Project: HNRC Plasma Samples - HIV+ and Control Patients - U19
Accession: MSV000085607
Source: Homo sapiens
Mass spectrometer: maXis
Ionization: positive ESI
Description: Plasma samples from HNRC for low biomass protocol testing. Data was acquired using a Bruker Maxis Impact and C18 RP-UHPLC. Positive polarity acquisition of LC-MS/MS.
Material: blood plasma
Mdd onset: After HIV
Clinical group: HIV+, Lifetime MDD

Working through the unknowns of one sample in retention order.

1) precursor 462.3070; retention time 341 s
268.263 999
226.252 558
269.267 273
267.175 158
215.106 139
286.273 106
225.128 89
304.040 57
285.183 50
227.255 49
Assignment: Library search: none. No formula scored well.

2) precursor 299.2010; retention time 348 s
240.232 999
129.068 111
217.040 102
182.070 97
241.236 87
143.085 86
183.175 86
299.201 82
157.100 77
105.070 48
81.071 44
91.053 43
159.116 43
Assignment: Best ion formula, uncertain: C20H27O2+. This spectrum alone may not be enough to confirm it. Much of the strong signal is not assigned to this ion.

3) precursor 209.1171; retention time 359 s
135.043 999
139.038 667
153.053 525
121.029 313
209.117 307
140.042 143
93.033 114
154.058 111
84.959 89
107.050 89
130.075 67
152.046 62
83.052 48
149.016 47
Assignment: Best ion formula, uncertain: C12H17O3+. Possibly formed in the source. (p = 0.80).
Annotated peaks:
  m/z 93.033 C6H5O+
  m/z 121.029 C7H5O2+
  m/z 135.043 C8H7O2+
  m/z 139.038 C7H7O3+
  m/z 153.053 C8H9O3+
  m/z 209.117 C12H17O3+ precursor

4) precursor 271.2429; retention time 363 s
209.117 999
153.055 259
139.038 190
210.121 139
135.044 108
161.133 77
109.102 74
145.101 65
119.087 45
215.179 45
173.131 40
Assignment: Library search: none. No formula scored well. Low-mass fragments fit 161.133 C12H17+, 145.101 C11H13+.

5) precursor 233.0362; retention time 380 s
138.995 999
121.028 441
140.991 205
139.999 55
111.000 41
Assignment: Likely formula C13H9ClO2 ([M+H]+, ion C13H10ClO2+). This spectrum alone may not be enough to confirm it. (p = 0.70).
Annotated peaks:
  m/z 111.000 C6H4Cl+
  m/z 121.028 C7H5O2+
  m/z 138.995 C7H4ClO+

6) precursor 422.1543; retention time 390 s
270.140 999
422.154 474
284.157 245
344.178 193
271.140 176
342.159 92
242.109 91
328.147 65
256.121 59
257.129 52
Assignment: [M+H]+ of C20H24FN3O4S; a weak lead is CC(C)c1nc(N(C)S(C)(=O)=O)nc(-c2ccc(F)cc2)c1C=CC1OCCO1 or something close to it. (p = 0.52).
Annotated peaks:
  m/z 242.109 C14H13FN3+
  m/z 270.140 C16H17FN3+
  m/z 271.140 C14H22FNOS+•
  m/z 284.157 C19H21FO+•
  m/z 342.159 C19H21FN3O2+
  m/z 422.154 C20H25FN3O4S+ precursor

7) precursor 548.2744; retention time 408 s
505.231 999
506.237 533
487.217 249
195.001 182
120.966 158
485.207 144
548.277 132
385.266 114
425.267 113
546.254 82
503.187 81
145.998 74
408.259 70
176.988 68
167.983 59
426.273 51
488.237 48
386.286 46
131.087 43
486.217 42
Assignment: Probably LPE 22:6, C27H44NO7P, as [M+Na]+. (p = 0.72).
Annotated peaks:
  m/z 145.998 C2H6NNaO3P+
  m/z 505.231 C25H39NaO7P+
  m/z 506.237 C25H40NaO7P+•
  m/z 548.277 C27H44NNaO7P+ precursor
